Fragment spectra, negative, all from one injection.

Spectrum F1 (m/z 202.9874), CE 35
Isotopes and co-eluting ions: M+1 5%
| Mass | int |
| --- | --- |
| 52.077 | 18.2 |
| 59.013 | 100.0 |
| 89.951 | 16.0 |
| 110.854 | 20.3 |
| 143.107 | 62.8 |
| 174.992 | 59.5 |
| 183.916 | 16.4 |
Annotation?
Mass differences fit CO to 174.992. Elutes at 333 s.

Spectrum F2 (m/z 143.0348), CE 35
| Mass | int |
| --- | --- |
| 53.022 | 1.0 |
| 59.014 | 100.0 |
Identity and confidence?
Tentative composition C6H7O4-. The spectrum may be mixed. Elutes at 333 s.
Assigned peaks: 59.014 = C2H3O2- (C4H4O2 lost)
Candidates for C6H8O4 [M-H]-, with the chance of each: 1-hydroxyethenyl 3-hydroxybut-2-enoate, C=C(O)OC(=O)C=C(C)O, p=0.06 | 2-(acetyloxymethyl)prop-2-enoic acid, C=C(COC(C)=O)C(=O)O, p=0.04 | something else, p=0.90

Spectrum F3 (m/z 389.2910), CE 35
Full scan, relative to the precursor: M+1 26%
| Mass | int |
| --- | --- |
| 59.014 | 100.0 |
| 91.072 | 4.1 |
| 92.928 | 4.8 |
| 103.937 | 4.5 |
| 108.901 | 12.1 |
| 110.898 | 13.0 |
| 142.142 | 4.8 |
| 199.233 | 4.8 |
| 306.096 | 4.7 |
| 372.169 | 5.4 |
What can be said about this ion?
Tentative composition C21H41O6-. A better scan would help confirm this. Elutes at 333 s.
Assigned peaks: 59.014 = C2H3O2-

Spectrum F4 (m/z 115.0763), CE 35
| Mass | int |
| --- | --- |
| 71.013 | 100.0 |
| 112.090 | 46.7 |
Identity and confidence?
Ion C6H11O2-, likely [M-H]- of C6H12O2; structure open. A better scan would help confirm this. The spectrum may be mixed. Elutes at 333 s.
Assigned peaks: 71.013 = C3H3O2- (C3H8 lost)

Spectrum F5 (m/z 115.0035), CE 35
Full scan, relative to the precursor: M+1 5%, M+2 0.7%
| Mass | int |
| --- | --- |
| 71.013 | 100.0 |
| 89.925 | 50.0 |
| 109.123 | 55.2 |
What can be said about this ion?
Ion formula C4H3O4-; adduct and structure open. A better scan would help confirm this. Elutes at 333 s.

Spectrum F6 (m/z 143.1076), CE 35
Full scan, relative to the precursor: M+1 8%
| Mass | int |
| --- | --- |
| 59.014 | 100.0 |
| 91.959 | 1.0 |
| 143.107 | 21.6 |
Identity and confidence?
Ion C8H15O2-, likely [M-H]- of C8H16O2; structure open. Elutes at 334 s.
Assigned peaks: 59.014 = C2H3O2- (C6H12 lost) | 143.107 = precursor
Candidates for C8H16O2 [M-H]-, with the chance of each: Hexyl acetate, CCCCCCOC(C)=O, p=0.25 | something else, p=0.75

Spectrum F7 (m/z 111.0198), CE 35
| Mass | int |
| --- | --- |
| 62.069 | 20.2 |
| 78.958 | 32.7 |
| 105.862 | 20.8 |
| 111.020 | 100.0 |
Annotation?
Tentative composition C4H3N2O2-. A better scan would help confirm this. The spectrum may be mixed. Elutes at 334 s.

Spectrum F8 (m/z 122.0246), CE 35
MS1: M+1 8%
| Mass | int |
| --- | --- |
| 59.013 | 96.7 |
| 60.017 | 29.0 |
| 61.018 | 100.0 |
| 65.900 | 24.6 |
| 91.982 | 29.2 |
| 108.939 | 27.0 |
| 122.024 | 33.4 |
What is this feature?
Tentative composition C6H4NO2-. A better scan would help confirm this. Elutes at 334 s.

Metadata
Source: Vibrio cholerae
Mass spectrometer: Thermo Fusion Orbitrap
This injection: method: hilic neg; strain: N16961 background; material: bacterial cells
Dataset: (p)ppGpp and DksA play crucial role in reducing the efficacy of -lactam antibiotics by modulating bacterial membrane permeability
